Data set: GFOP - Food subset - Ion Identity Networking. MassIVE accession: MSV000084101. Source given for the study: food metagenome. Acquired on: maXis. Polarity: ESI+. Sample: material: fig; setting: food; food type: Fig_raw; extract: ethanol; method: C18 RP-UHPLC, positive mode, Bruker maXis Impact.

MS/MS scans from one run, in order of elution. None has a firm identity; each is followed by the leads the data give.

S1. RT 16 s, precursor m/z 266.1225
'87.0426','14'; '97.0289','19' C5H5O2+; '98.0595','35' C5H8NO+; '109.0261','8'; '116.0701','14' C5H10NO2+; '127.0386','10' C6H7O3+; '128.0700','41' C6H10NO2+; '136.0614','35' C4H10NO4+; '144.0643','12'; '182.0814','16' C9H12NO3+ loss of CH8O4; '194.0812','20' C10H12NO3+ loss of H8O4; '212.0918','14' C10H14NO4+ loss of 3 H2O; '230.1022','55' C10H16NO5+ loss of 2 H2O; '248.1118','100'.
Call: Ion C10H20NO7+, likely [M+H]+ of C10H19NO7; structure open. Likely class: Carboxylic acids and derivatives. (p = 0.96).
Chance of each structure for C10H19NO7 [M+H]+: 1-[(3-carboxypropyl)amino]-1-deoxy-fructofuranose, O=C(O)CCCNCC1(O)OC(CO)C(O)C1O (0.30); O=C(O)CCCNCC1(O)OCC(O)C(O)C1O (0.09); O=C(O)CCCNC1C(O)OC(CO)C(O)C1O (0.06); O=C(O)CCCNCC(=O)C(O)C(O)C(O)CO (0.04); O=C(O)CCCNCC1OC(O)(CO)C(O)C1O (0.03); none of these (0.48)

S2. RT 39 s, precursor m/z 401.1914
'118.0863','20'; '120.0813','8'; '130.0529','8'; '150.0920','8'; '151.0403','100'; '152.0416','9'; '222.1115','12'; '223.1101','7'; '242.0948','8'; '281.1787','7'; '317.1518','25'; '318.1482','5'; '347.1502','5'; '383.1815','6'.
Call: By mass alone: 150.0920 C9H12NO+, 120.0813 C8H10N+, 118.0863 C5H12NO2+. No confident formula. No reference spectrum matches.

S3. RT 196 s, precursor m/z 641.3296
'129.1023','44' C6H13N2O+; '146.0603','50' C9H8NO+; '245.1283','25' C14H17N2O2+; '274.1544','44' C15H20N3O2+; '290.1500','29' C15H20N3O3+; '397.2071','27' C18H29N4O6+; '423.1869','17' C19H27N4O7+; '437.2174','27'; '536.2861','15' C29H38N5O5+; '542.2601','58' C27H36N5O7+ loss of C5H9NO; '543.2620','21'; '570.2542','37' C28H36N5O8+ loss of C4H9N; '571.2595','18'; '641.3295','100' precursor.
Call: Ion C32H45N6O8+, likely [M+H]+ of C32H44N6O8; structure open. (p = 0.90)
